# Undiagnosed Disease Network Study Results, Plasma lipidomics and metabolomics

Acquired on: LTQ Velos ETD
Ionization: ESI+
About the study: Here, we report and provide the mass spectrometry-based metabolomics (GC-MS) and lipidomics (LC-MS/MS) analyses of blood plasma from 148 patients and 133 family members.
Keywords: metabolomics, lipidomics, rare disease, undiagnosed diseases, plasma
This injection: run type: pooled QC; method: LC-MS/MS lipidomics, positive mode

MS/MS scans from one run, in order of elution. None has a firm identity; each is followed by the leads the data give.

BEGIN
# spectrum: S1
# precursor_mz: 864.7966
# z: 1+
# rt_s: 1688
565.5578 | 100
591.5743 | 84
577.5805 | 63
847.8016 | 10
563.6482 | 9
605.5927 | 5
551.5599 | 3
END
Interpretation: Tentative composition C54H106NO6+. This scan alone may not settle the call.

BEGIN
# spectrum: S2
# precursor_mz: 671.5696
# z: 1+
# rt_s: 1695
303.2283 | 100 C18H32NaO2+
671.5719 | 72 C45H76NaO2+ (precursor)
369.3506 | 17 C27H45+
304.2320 | 12
161.1320 | 6 C12H17+
147.1164 | 6 C11H15+
135.1165 | 4
149.1321 | 4
175.1476 | 4
370.3536 | 3
109.1007 | 3
95.0851 | 2
243.2099 | 2
END
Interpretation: A weak lead: CE 18:2, C45H76O2, [M+Na]+.

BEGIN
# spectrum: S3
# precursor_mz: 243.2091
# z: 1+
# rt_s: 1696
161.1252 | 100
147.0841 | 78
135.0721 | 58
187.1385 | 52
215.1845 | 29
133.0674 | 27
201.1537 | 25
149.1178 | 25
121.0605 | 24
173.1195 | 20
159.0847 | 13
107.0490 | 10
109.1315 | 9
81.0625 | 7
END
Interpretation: Ion formula C18H27+; adduct and structure open. This scan alone may not settle the call. Some main peaks are unassigned, so the spectrum may be mixed.

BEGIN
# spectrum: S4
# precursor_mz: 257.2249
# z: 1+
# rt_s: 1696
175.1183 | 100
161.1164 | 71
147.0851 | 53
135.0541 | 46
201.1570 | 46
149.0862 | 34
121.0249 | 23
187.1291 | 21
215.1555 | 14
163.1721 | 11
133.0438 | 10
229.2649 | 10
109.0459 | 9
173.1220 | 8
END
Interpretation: Ion formula C19H29+; adduct and structure open. This scan alone may not settle the call. Some main peaks are unassigned, so the spectrum may be mixed.

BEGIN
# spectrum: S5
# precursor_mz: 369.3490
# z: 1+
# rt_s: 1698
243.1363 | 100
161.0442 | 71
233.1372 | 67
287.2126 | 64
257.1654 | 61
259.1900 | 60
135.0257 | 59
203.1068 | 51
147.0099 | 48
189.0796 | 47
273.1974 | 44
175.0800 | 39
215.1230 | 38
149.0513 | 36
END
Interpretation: Ion formula C27H45+; adduct and structure open. This scan alone may not settle the call. Some main peaks are unassigned, so the spectrum may be mixed.

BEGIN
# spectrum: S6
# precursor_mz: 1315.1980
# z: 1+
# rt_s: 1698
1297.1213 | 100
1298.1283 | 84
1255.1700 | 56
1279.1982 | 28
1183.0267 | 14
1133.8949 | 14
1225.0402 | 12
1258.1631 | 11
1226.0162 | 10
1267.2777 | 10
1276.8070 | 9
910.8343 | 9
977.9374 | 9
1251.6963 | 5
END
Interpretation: Ion formula C90H156NO4+; adduct and structure open. This ion alone may not settle the call.

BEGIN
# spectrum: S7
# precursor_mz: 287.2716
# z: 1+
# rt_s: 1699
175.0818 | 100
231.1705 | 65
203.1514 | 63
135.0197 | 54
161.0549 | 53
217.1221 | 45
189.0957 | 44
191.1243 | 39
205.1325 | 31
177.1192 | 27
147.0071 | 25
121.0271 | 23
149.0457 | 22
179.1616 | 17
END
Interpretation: Ion formula C21H35+; adduct and structure open. This scan alone may not settle the call. Some main peaks are unassigned, so the spectrum may be mixed.

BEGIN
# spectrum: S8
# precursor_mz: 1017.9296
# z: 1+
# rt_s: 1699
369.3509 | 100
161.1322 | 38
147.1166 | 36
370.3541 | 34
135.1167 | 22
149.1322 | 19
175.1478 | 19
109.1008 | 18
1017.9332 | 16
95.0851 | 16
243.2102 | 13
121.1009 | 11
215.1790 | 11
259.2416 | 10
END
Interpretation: Fragments with one fitting formula: 161.1322 C12H17+, 149.1322 C11H17+, 147.1166 C11H15+, 135.1167 C10H15+, 121.1009 C9H13+, 109.1008 C8H13+, 95.0851 C7H11+.

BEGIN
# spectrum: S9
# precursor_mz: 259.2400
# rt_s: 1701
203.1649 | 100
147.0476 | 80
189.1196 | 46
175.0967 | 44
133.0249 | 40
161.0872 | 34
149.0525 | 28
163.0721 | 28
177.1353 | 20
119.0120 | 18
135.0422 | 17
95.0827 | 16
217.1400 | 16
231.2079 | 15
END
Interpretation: Ion formula C19H31+; adduct and structure open. This scan alone may not settle the call. Some main peaks are unassigned, so the spectrum may be mixed.

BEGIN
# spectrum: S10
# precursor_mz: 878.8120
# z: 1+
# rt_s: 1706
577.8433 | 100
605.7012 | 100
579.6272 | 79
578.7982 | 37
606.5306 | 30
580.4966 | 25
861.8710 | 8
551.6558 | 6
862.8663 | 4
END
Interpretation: Tentative composition C55H108NO6+.

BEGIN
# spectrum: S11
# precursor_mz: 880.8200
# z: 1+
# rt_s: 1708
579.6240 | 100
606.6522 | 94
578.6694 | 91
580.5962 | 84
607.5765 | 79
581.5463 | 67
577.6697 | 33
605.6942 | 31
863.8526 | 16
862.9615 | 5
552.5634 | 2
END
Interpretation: Tentative composition C55H108NO6+. The selected precursor is its M+2 isotope peak.

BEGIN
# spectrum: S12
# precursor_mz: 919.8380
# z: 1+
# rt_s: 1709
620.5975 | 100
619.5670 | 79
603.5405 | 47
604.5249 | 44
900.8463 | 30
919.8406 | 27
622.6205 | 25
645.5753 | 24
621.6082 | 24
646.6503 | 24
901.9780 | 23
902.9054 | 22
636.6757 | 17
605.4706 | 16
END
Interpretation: Tentative composition C57H111N2O6+. This ion alone may not settle the call.

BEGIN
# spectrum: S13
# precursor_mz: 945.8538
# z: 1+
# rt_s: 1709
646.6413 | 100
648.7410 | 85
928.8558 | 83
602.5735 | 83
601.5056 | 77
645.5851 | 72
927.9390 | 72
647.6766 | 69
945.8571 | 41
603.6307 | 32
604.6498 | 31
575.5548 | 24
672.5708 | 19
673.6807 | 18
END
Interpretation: Tentative composition C59H113N2O6+. This ion alone may not settle the call.

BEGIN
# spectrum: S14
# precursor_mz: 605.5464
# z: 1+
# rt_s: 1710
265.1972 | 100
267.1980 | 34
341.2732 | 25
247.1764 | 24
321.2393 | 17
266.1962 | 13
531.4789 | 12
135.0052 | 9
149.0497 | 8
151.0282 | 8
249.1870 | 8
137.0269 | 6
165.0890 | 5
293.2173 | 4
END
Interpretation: Ion formula C39H73O4+; adduct and structure open. This scan alone may not settle the call.

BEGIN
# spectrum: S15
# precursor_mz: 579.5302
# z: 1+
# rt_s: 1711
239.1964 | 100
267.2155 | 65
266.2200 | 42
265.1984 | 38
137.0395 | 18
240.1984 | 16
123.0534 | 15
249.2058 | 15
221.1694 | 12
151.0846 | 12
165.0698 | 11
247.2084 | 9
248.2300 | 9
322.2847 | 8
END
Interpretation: Ion formula C37H71O4+; adduct and structure open. This scan alone may not settle the call.

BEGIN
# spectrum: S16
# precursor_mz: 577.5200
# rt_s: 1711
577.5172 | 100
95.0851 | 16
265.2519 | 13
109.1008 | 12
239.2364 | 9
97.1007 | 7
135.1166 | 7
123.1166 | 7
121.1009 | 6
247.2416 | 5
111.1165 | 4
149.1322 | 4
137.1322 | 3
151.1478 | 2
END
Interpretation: Fragments with one fitting formula: 151.1478 C11H19+, 149.1322 C11H17+, 137.1322 C10H17+, 135.1166 C10H15+, 123.1166 C9H15+, 121.1009 C9H13+, 111.1165 C8H15+, 109.1008 C8H13+, 97.1007 C7H13+, 95.0851 C7H11+.

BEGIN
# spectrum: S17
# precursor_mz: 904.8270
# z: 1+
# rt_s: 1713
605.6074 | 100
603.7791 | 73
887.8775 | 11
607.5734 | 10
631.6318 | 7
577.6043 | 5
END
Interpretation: Tentative composition C57H110NO6+. This scan alone may not settle the call.

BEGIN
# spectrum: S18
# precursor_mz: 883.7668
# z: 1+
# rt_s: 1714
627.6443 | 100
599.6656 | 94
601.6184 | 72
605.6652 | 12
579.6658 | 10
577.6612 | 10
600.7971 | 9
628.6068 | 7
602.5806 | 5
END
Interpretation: Ion formula C55H104NaO6+; adduct and structure open. This scan alone may not settle the call.

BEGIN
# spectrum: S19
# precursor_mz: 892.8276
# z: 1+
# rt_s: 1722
591.6297 | 100
593.5970 | 93
605.6194 | 83 C41H81O2+
619.6082 | 33
577.5928 | 16
875.8635 | 13
579.6152 | 11
565.5774 | 6
892.8398 | 6 C56H110NO6+ (precursor)
607.6017 | 3
END
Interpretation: Tentative composition C56H110NO6+. This scan alone may not settle the call.

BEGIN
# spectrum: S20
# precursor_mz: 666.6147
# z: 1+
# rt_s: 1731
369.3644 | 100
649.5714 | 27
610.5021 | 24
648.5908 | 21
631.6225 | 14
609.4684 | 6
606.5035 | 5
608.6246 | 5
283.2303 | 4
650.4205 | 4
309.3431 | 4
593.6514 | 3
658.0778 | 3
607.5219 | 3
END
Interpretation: Ion formula C45H80NO2+; adduct and structure open. This scan alone may not settle the call. Some main peaks are unassigned, so the spectrum may be mixed.

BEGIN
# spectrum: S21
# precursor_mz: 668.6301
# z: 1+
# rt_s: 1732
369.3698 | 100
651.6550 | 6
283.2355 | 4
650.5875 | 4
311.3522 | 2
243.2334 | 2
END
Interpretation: Tentative composition C45H82NO2+. This scan alone may not settle the call.

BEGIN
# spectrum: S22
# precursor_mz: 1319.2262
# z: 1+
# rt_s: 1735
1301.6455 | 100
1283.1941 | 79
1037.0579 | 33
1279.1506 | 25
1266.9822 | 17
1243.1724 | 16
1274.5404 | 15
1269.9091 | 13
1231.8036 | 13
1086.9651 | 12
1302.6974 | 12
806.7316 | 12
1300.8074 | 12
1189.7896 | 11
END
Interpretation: Ion formula C90H160NO4+; adduct and structure open. This ion alone may not settle the call.

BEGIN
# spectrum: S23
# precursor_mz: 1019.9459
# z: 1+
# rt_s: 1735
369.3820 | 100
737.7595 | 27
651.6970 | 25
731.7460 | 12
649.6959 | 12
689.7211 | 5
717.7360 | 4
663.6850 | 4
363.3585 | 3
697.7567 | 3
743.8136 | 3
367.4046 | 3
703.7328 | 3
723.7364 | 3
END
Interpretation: Tentative composition C72H123O2+. This scan alone may not settle the call. Some main peaks are unassigned, so the spectrum may be mixed.

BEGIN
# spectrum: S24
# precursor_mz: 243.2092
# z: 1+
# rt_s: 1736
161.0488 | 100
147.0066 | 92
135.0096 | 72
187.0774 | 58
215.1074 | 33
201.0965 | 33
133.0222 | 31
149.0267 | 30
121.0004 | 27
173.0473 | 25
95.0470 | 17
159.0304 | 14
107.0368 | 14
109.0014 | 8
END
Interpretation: Ion formula C18H27+; adduct and structure open. This scan alone may not settle the call. Some main peaks are unassigned, so the spectrum may be mixed.

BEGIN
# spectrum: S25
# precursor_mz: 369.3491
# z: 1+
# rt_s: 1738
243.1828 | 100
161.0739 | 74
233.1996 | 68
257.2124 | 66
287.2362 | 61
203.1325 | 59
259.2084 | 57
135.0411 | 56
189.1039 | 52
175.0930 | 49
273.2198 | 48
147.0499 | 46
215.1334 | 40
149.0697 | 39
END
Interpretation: Ion formula C27H45+; adduct and structure open. This scan alone may not settle the call. Some main peaks are unassigned, so the spectrum may be mixed.

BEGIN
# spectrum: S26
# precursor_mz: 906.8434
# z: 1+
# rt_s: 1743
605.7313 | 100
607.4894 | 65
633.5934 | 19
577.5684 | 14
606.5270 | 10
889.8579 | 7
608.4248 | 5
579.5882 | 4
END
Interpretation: Tentative composition C57H112NO6+.

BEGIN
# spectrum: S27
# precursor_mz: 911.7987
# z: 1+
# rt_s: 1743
911.8029 | 100 C57H108NaO6+ (precursor)
627.5311 | 22 C39H72NaO4+
605.5499 | 21 C39H73O4+
607.5641 | 12 C39H75O4+
629.5460 | 11 C39H74NaO4+
628.5345 | 9
606.5529 | 8
608.5681 | 4
630.5506 | 4
655.5629 | 3 C41H76NaO4+
633.5803 | 3 C41H77O4+
599.5002 | 2 C37H68NaO4+
577.5184 | 2 C37H69O4+
265.2521 | 2 C18H33O+
END
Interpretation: Ion C57H108NaO6+, likely [M+Na]+ of C57H108O6; structure open. Likely class: Glycerolipids.

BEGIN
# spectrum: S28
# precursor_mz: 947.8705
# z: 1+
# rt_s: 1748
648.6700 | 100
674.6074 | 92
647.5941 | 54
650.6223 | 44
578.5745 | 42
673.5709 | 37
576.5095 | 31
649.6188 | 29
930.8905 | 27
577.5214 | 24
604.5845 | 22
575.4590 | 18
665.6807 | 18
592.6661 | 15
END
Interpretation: Tentative composition C59H115N2O6+. This ion alone may not settle the call.

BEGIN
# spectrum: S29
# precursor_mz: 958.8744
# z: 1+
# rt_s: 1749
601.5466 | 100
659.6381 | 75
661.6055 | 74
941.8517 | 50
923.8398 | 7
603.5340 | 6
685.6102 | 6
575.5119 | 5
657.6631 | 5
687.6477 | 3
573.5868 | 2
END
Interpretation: Ion formula C61H116NO6+; adduct and structure open.
